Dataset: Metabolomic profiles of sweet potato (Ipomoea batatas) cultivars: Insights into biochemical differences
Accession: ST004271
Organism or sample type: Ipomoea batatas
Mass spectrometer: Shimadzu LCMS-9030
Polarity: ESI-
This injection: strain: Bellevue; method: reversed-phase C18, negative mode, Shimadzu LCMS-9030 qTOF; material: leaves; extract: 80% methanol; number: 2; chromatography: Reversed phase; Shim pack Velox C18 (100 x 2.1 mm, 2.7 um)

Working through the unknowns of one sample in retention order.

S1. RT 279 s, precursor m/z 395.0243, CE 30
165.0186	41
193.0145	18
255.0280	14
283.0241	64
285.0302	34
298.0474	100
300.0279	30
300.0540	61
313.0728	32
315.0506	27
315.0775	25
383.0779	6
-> Candidate ion formulas, none certain: C14H17Cl2N2O5S- (84% of fragment height). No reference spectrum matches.

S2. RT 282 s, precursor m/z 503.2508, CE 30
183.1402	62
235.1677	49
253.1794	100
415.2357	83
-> Tentative composition C24H39O11-. A better scan would help confirm this.

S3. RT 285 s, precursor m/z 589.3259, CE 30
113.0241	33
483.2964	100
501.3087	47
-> Tentative composition C30H45N4O8-.
Fragment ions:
- 113.0241 = C5H5O3-
- 501.3087 = C27H41N4O5- (loss of C3H4O3)

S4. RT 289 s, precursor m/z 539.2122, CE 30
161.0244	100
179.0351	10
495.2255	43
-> Likely formula C26H36O12 ([M-H]-, ion C26H35O12-).
Fragment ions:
- 161.0244 = C9H5O3-
- 179.0351 = C9H7O4-
- 495.2255 = C25H35O10- (loss of CO2)

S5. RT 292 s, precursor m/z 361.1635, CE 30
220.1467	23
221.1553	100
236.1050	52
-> Tentatively CC(C)(C)C1=CC(O)(CCC(=O)O)C=C(C(C)(C)C)C1=O (C17H26O4, [M-H+HCOONa]-). This ion alone may not settle the call.
Fragment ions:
- 220.1467 = C14H20O2-•
- 221.1553 = C14H21O2-
- 236.1050 = C13H16O4-•

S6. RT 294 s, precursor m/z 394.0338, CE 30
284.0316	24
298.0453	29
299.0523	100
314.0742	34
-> Tentative composition C17H13O9S-. The selected precursor is its M+1 isotope peak.

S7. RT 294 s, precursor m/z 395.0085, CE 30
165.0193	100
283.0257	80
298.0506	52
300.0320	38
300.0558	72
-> Tentative composition C16H11O10S-.
Possible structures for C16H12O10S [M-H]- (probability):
- Rhamnetin 3-O-sulfate, COc1cc(O)c2c(=O)c(OS(=O)(=O)O)c(-c3ccc(O)c(O)c3)oc2c1: 0.35
- not listed: 0.65
Fragment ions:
- 165.0193 = C8H5O4-

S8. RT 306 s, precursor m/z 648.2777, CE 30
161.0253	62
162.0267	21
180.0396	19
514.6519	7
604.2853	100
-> Tentative composition C33H43O13-. The selected precursor is its M+1 isotope peak.
